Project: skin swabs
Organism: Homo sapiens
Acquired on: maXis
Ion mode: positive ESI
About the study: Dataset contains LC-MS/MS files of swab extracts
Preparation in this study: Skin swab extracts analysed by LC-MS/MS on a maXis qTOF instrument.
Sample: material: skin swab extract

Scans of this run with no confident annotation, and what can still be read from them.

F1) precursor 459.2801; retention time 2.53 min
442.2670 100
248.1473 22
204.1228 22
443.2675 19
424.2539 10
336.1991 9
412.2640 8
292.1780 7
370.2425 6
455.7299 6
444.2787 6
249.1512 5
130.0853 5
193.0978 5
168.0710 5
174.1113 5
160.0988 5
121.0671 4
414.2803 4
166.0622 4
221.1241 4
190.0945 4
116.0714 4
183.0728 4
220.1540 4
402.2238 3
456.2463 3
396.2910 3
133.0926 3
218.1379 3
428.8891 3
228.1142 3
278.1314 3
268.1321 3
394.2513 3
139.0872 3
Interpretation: Ion formula probably C20H43O11+. This scan alone may not settle the call. Some main peaks are unassigned, so the spectrum may be mixed.

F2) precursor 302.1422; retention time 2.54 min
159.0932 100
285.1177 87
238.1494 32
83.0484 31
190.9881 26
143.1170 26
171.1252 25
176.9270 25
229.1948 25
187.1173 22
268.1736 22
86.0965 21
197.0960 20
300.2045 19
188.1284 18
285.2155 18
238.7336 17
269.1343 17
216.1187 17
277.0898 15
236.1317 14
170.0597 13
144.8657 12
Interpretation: Precursor loses NH3 to 285.1177. Fragments with one fitting formula: 86.0965 C5H12N+. Often a marker: 86.0965 (leucine or isoleucine immonium); isomers are possible. Formula: undetermined. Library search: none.

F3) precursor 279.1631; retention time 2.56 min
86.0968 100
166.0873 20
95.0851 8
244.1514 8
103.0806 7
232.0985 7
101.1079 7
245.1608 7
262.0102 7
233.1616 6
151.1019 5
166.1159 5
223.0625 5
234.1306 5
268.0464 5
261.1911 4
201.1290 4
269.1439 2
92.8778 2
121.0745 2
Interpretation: Fragments with one fitting formula: 101.1079 C5H13N2+, 86.0968 C5H12N+. Often a marker: 86.0968 (leucine or isoleucine immonium); isomers are possible. Formula: undetermined. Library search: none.
